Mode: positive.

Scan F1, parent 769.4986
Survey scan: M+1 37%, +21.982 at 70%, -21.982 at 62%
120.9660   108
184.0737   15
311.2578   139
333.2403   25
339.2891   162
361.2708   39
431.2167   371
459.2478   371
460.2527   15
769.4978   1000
Best ion formula, uncertain: C40H75NaO10P+. Class: Glycerophospholipids. Estimated probability 0.69. It comes off at 369 s. Energy setting: 21.
Assigned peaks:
- 769.4978 C40H75NaO10P+ (precursor)
- 459.2478 C21H41NaO7P+
- 431.2167 C19H37NaO7P+
- 361.2708 C21H38NaO3+
- 339.2891 C21H39O3+
- 333.2403 C19H34NaO3+
- 311.2578 C19H35O3+

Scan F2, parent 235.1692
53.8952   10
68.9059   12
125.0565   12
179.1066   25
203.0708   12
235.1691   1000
Best ion formula, uncertain: C15H23O2+. It comes off at 386 s. Energy setting: 21.

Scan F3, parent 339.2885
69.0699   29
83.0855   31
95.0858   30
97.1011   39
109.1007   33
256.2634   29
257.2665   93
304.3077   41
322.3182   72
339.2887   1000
Best ion formula, uncertain: C21H39O3+. A better scan would help confirm this. The spectrum may be mixed. It comes off at 372 s. Energy setting: 21.

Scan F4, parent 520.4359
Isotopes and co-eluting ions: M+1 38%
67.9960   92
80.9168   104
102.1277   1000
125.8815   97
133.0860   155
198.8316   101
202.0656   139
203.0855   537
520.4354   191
Ranked ion formulas (unconfirmed): C32H58NO4+, score 0.87. It comes off at 372 s. Energy setting: 21.

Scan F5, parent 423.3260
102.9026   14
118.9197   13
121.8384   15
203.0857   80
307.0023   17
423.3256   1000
Ranked ion formulas (unconfirmed): C29H43O2+, score 0.18. It comes off at 369 s. Energy setting: 21.

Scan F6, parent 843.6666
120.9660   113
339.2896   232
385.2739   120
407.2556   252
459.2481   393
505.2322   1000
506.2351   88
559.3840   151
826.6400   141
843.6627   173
Unassigned. The spectrum may be mixed. It comes off at 377 s. Energy setting: 21.

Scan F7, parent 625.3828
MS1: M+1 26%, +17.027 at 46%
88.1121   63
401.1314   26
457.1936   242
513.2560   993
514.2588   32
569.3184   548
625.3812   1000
Ranked ion formulas (unconfirmed): C29H58N2O10P+, score 0.18. It comes off at 378 s. Energy setting: 21.

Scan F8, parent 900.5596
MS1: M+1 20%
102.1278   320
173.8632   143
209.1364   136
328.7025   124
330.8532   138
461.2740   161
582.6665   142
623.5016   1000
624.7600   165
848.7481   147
Best ion formula, uncertain: C45H84NNaO13P+. Another ion of the same compound would help confirm this. Estimated probability 0.79. It comes off at 382 s. Energy setting: 21.
Assigned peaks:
- 461.2740 C23H41O9+
- 102.1278 C6H16N+

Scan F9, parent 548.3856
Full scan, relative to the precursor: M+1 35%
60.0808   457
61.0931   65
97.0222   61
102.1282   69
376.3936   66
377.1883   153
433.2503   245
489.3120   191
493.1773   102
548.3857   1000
Mass differences fit C3H9N to 489.3120. Ranked ion formulas (unconfirmed): C32H55NO4P+, score 0.19. It comes off at 371 s. Energy setting: 21.

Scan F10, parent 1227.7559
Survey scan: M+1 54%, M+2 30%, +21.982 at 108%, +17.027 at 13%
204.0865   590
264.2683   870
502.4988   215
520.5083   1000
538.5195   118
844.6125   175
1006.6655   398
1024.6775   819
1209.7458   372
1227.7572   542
Composition C60H111N2O23+; not identified further. Class: Sphingolipids. Estimated probability 0.98. It comes off at 372 s. Energy setting: 21.
Assigned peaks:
- 1227.7572 C60H111N2O23+ (precursor)
- 1209.7458 C60H109N2O22+ (H2O lost)
- 1024.6775 C52H98NO18+
- 1006.6655 C52H96NO17+
- 844.6125 C46H86NO12+
- 502.4988 C34H64NO+
- 264.2683 C18H34N+
- 204.0865 C8H14NO5+

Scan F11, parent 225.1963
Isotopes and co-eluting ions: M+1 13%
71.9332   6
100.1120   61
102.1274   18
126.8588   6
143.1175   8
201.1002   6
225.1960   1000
[M+H]+ of C13H24N2O, probably Dicyclohexylurea, O=C(NC1CCCCC1)NC1CCCCC1. Class: Organic carbonic acids and derivatives. Estimated probability 0.89. It comes off at 371 s. Energy setting: 21.
Assigned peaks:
- 225.1960 C13H25N2O+ (precursor)
- 143.1175 C7H15N2O+ (*NC(=O)NC1CCCCC1)
- 102.1274 C6H16N+ (C7H9NO lost)
- 100.1120 C6H14N+ (*NC1CCCCC1)
Chance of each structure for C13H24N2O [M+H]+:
- Dicyclohexylurea, O=C(NC1CCCCC1)NC1CCCCC1 (0.89)
- none of these (0.11)

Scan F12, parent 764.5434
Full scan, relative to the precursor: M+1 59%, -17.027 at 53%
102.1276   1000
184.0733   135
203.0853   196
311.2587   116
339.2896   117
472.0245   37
Probably PS 34:0, C40H78NO10P, as [M+H]+. Estimated probability 0.84. It comes off at 369 s. Energy setting: 21.
Assigned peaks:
- 339.2896 C21H39O3+
- 311.2587 C19H35O3+
- 203.0853 C16H11+
- 184.0733 C5H15NO4P+
- 102.1276 C6H16N+

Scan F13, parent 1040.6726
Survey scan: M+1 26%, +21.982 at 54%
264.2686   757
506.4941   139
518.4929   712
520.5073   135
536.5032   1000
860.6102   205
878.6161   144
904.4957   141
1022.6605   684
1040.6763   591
Likely formula C52H97NO19 ([M+H]+, ion C52H98NO19+). Estimated probability 0.85. It comes off at 378 s. Energy setting: 21.
Assigned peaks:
- 1040.6763 C52H98NO19+ (precursor)
- 1022.6605 C52H96NO18+ (H2O lost)
- 860.6102 C46H86NO13+ (C6H12O6 lost)
- 518.4929 C34H64NO2+
- 506.4941 C33H64NO2+
- 264.2686 C18H34N+

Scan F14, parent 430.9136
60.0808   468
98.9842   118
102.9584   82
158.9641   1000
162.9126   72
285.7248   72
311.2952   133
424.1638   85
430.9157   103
Reads as inorganic or metal-containing ion. Estimated probability 0.80. The spectrum may be mixed. It comes off at 373 s. Energy setting: 21.

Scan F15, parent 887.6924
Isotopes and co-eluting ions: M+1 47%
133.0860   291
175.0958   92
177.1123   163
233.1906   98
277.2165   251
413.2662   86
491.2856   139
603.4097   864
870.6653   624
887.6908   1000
Mass differences fit NH3 to 870.6653. It comes off at 372 s. Energy setting: 21.

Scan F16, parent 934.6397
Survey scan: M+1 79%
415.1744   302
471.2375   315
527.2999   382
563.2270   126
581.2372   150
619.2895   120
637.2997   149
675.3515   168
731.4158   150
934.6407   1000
[M+NH4]+ of C56H84O10; a weak lead is CC(C)(C)c1cc(CCC(=O)OCC(CO)(COC(=O)CCc2cc(C(C)(C)C)c(O)c(C(C)(C)C)c2)COC(=O)CCc2cc(C(C)(C)C)c(O)c(C(C)(C)C)c2)cc(C(C)(C)C)c1O or something close to it. Estimated probability 0.51. It comes off at 371 s. Energy setting: 21.
Assigned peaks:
- 934.6407 C56H88NO10+ (precursor)
- 637.2997 C36H45O10+
- 581.2372 C32H37O10+
- 527.2999 C31H43O7+
- 471.2375 C27H35O7+
- 415.1744 C23H27O7+
Chance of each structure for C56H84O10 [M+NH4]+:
- CC(C)(C)c1cc(CCC(=O)OCC(CO)(COC(=O)CCc2cc(C(C)(C)C)c(O)c(C(C)(C)C)c2)COC(=O)CCc2cc(C(C)(C)C)c(O)c(C(C)(C)C)c2)cc(C(C)(C)C)c1O (0.39)
- none of these (0.61)

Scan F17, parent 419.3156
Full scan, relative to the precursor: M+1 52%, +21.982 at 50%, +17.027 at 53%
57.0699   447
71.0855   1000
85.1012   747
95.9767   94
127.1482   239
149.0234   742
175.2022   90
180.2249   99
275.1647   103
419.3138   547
Likely formula C26H42O4 ([M+H]+, ion C26H43O4+). Class: Benzene and substituted derivatives. Estimated probability 0.95. It comes off at 376 s. Energy setting: 21.
Assigned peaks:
- 419.3138 C26H43O4+ (precursor)
- 275.1647 C17H23O3+ (C9H20O lost)
- 149.0234 C8H5O3+
- 127.1482 C9H19+
- 85.1012 C6H13+
- 71.0855 C5H11+
- 57.0699 C4H9+
Chance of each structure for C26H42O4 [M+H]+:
- Diisononyl phthalate, CC(C)CCCCCCOC(=O)c1ccccc1C(=O)OCCCCCCC(C)C (0.30)
- Bis(3,5,5-trimethylhexyl) phthalate, CC(CCOC(=O)c1ccccc1C(=O)OCCC(C)CC(C)(C)C)CC(C)(C)C (0.05)
- bis(2,4-dimethylheptyl) benzene-1,2-dicarboxylate, CCCC(C)CC(C)COC(=O)c1ccccc1C(=O)OCC(C)CC(C)CCC (0.03)
- none of these (0.62)

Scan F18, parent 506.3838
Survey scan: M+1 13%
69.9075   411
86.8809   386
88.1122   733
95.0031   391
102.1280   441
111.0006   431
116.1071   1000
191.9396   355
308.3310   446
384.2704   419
Composition C30H52NO5+; not identified further. A better scan would help confirm this. Estimated probability 0.95. It comes off at 385 s. Energy setting: 21.
Assigned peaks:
- 308.3310 C21H42N+ (C9H10O5 lost)
- 116.1071 C6H14NO+
- 102.1280 C6H16N+
- 88.1122 C5H14N+

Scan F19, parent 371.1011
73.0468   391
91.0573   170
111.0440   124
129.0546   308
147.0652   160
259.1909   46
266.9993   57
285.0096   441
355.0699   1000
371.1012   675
Reads as siloxane background ion. Estimated probability 0.95. The spectrum may be mixed. It comes off at 369 s. Energy setting: 21.

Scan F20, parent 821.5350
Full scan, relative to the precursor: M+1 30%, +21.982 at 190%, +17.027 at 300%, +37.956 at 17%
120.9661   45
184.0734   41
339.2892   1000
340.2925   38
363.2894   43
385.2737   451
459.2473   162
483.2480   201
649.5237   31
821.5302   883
Likely formula C46H77O10P ([M+H]+, ion C46H78O10P+). Class: Glycerophospholipids. Estimated probability 0.79. It comes off at 375 s. Energy setting: 21.
Assigned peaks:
- 821.5302 C46H78O10P+ (precursor)
- 385.2737 C25H37O3+
- 363.2894 C23H39O3+
- 339.2892 C21H39O3+

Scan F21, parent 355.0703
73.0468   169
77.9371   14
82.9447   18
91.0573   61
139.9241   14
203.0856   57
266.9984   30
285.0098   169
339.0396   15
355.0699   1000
Reads as siloxane background ion. Estimated probability 0.95. It comes off at 370 s. Energy setting: 21.

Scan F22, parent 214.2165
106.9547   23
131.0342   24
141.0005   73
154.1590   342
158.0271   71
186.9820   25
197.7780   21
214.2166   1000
Best ion formula, uncertain: C13H28NO+. The call may need more than this one scan. Estimated probability 0.84. It comes off at 373 s. Energy setting: 21.
Assigned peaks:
- 214.2166 C13H28NO+ (precursor)
- 154.1590 C10H20N+ (C3H8O lost)

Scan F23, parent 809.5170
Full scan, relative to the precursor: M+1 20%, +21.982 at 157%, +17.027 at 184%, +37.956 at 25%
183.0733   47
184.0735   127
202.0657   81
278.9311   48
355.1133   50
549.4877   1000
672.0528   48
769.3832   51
Likely formula C41H77O13P ([M+H]+, ion C41H78O13P+). Estimated probability 0.74. It comes off at 376 s. Energy setting: 21.
Assigned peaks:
- 549.4877 C35H65O4+
- 184.0735 C9H12O4+•

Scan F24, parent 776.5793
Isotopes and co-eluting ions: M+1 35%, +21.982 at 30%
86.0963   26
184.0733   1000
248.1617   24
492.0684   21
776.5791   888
Probably PC 34:1;O, C42H82NO9P, as [M+H]+. Estimated probability 0.74. It comes off at 376 s. Energy setting: 21.
Assigned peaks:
- 776.5791 C42H83NO9P+ (precursor)
- 184.0733 C5H15NO4P+

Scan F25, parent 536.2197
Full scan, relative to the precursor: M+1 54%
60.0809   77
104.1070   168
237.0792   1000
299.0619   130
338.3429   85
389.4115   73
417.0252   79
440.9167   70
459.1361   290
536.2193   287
No confident match or formula. It comes off at 384 s. Energy setting: 21.

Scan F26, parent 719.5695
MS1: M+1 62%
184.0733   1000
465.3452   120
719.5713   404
Likely formula C39H79N2O7P ([M+H]+, ion C39H80N2O7P+). Estimated probability 0.89. It comes off at 369 s. Energy setting: 21.
Assigned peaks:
- 719.5713 C39H80N2O7P+ (precursor)
- 465.3452 C23H50N2O5P+
- 184.0733 C5H15NO4P+

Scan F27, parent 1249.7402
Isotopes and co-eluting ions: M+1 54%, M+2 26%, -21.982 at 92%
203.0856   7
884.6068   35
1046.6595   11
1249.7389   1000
[M+Na]+ of C60H110N2O23; a weak lead is CCCCCCCCCCCCCC=CC(O)C(COC1OC(CO)C(OC2OC(COC3OC(CO)C(O)C(O)C3NC(C)=O)C(O)C(OC3OC(CO)C(O)C(O)C3O)C2O)C(O)C1O)NC(=O)CCCCCCCCCCCCCCC or something close to it. Another ion of the same compound would help confirm this. Estimated probability 0.52. It comes off at 372 s. Energy setting: 21.
Assigned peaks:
- 1249.7389 C60H110N2NaO23+ (precursor)
- 1046.6595 C52H97NNaO18+
- 203.0856 C16H11+

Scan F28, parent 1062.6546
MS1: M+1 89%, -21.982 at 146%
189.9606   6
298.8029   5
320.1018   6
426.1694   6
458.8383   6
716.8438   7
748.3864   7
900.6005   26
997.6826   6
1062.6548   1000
Likely formula C52H97NO19 ([M+Na]+, ion C52H97NNaO19+). Another ion of the same compound would help confirm this. Estimated probability 0.82. It comes off at 377 s. Energy setting: 21.
Assigned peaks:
- 1062.6548 C52H97NNaO19+ (precursor)
- 900.6005 C46H87NNaO14+ (C6H10O5 lost)
- 748.3864 C34H61NaO16+•
- 426.1694 C27H24NO4+

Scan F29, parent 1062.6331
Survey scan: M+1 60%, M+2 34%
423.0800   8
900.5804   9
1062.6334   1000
[M+K]+ of C52H97NO18; a weak lead is iGb3Cer d18:1/16:0, CCCCCCCCCCCCCC=CC(O)C(COC1OC(CO)C(OC2OC(CO)C(O)C(OC3OC(CO)C(O)C(O)C3O)C2O)C(O)C1O)NC(=O)CCCCCCCCCCCCCCC or something close to it. Class: Sphingolipids. Another ion of the same compound would help confirm this. Estimated probability 0.52. It comes off at 383 s. Energy setting: 21.
Assigned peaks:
- 1062.6334 C52H97KNO18+ (precursor)
- 900.5804 C46H87KNO13+ (C6H10O5 lost)

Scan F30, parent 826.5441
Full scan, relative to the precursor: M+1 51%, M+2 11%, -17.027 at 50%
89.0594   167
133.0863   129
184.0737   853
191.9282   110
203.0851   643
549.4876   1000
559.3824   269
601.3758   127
Best ion formula, uncertain: C41H81NO13P+. Estimated probability 0.74. It comes off at 375 s. Energy setting: 21.
Assigned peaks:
- 559.3824 C30H55O9+
- 549.4876 C35H65O4+
- 203.0851 C16H11+
- 184.0737 C5H15NO4P+
- 133.0863 C6H13O3+
- 89.0594 C4H9O2+

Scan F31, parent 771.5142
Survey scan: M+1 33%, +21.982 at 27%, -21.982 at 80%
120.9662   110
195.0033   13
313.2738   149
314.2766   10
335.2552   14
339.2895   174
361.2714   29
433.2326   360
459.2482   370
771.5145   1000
Best ion formula, uncertain: C40H77NaO10P+. It comes off at 383 s. Energy setting: 21.
Assigned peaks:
- 771.5145 C40H77NaO10P+ (precursor)
- 459.2482 C21H41NaO7P+
- 433.2326 C19H39NaO7P+
- 361.2714 C21H38NaO3+
- 339.2895 C21H39O3+
- 313.2738 C19H37O3+

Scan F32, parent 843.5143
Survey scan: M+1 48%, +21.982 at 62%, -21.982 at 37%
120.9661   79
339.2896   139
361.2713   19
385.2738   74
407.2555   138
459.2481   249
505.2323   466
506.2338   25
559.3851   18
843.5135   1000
Best ion formula, uncertain: C46H77NaO10P+. It comes off at 374 s. Energy setting: 21.
Assigned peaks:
- 843.5135 C46H77NaO10P+ (precursor)
- 505.2323 C25H39NaO7P+
- 459.2481 C21H41NaO7P+
- 385.2738 C25H37O3+
- 361.2713 C21H38NaO3+
- 339.2896 C21H39O3+

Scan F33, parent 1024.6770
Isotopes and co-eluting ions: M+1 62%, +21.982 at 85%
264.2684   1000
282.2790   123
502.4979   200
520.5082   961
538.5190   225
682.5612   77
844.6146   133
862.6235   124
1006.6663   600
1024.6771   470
Likely formula C52H97NO18 ([M+H]+, ion C52H98NO18+). Class: Sphingolipids. Estimated probability 0.97. It comes off at 381 s. Energy setting: 21.
Assigned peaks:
- 1024.6771 C52H98NO18+ (precursor)
- 1006.6663 C52H96NO17+ (H2O lost)
- 862.6235 C46H88NO13+ (C6H10O5 lost)
- 844.6146 C46H86NO12+ (C6H12O6 lost)
- 682.5612 C40H76NO7+
- 502.4979 C34H64NO+
- 282.2790 C18H36NO+
- 264.2684 C18H34N+
Chance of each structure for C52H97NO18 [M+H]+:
- CCCCCCCCCCCCCC=CC(O)C(COC1OC(CO)C(OC2OC(CO)C(OC3OC(CO)C(O)C(O)C3O)C(O)C2O)C(O)C1O)NC(=O)CCCCCCCCCCCCCCC (0.29)
- iGb3Cer d18:1/16:0, CCCCCCCCCCCCCC=CC(O)C(COC1OC(CO)C(OC2OC(CO)C(O)C(OC3OC(CO)C(O)C(O)C3O)C2O)C(O)C1O)NC(=O)CCCCCCCCCCCCCCC (0.09)
- CCCCCCCCCCCCCC=CC(O)C(COC1OC(COC2OC(COC3OC(CO)C(O)C(O)C3O)C(O)C(O)C2O)C(O)C(O)C1O)NC(=O)CCCCCCCCCCCCCCC (0.05)
- none of these (0.57)

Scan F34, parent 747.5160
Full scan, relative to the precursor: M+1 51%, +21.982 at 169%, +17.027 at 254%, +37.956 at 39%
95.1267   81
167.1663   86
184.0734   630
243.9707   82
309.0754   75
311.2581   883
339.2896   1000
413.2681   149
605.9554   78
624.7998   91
Ranked ion formulas (unconfirmed): C42H71N2O9+, score 0.24. It comes off at 370 s. Energy setting: 21.

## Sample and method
Organism: Homo sapiens; human cytomegalovirus
Instrument: Thermo Orbitrap Exploris 240
Material: cultured primary fibroblast cells
Time: 72 hours post infection
Method: positive mode, reversed phase C18
Strain: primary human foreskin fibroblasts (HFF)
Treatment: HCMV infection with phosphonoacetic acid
Dose: 100 ug/mL
Study: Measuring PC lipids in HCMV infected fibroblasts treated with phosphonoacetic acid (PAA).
